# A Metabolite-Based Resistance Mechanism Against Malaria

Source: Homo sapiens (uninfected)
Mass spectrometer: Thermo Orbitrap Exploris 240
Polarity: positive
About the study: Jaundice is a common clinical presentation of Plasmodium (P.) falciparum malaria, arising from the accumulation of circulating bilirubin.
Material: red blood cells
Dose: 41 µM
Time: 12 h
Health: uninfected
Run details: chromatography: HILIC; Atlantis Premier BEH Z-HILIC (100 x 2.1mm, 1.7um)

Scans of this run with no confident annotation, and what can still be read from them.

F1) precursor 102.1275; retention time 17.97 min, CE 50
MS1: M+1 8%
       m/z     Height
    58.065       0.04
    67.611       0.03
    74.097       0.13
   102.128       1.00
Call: Ion C6H16N+, likely [M+H]+ of C6H15N; structure open.
Chance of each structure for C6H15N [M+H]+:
  0.50 Triethylamine, CCN(CC)CC
  0.50 something else

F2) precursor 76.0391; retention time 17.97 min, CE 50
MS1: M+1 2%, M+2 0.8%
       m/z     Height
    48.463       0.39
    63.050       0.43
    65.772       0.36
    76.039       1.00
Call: Ion formula probably C2H6NO2+. A better scan would help confirm this. Much of the strong signal is not assigned to this ion.

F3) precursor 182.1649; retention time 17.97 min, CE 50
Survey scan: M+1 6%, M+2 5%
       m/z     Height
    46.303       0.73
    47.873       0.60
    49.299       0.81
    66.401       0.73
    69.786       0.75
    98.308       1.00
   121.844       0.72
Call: Ion formula C10H20N3+; adduct and structure open. A better scan would help confirm this. Much of the strong signal is not assigned to this ion.

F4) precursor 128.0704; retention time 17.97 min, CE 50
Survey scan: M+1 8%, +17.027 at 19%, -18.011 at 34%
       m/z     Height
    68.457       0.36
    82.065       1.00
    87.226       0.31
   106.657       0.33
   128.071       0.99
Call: Ion formula C6H10NO2+; adduct and structure open. A better scan would help confirm this.

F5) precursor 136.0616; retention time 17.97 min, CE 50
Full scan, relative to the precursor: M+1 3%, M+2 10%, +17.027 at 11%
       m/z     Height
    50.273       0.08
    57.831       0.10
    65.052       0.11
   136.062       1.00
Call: Ion formula C5H6N5+; adduct and structure open. A better scan would help confirm this.

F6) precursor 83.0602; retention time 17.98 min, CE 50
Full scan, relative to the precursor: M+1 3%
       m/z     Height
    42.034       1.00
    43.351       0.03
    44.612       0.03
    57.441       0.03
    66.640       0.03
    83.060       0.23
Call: Ion formula C4H7N2+; adduct and structure open. A better scan would help confirm this.

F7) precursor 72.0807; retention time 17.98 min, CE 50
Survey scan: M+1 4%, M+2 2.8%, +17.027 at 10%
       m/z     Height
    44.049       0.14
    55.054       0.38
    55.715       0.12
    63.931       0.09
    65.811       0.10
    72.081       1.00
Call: Peaks explained: 55.054 C4H7+, 44.049 C2H6N+. Ion C4H10N+, likely [M+H]+ of C4H9N; structure open.
Chance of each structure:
  0.06 Pyrrolidine, C1CCNC1 as [M+H]+
  0.03 butan-1-imine, CCCC=N as [M+H]+
  0.03 1-aminobutan-2-ol, CCC(O)CN as [M+H-H2O]+
  0.88 something else

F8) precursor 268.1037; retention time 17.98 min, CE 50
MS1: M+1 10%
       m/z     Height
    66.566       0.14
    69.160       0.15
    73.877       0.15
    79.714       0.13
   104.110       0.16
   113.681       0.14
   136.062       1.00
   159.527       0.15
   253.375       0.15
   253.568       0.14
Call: Ion formula C10H14N5O4+; adduct and structure open. Much of the strong signal is not assigned to this ion.
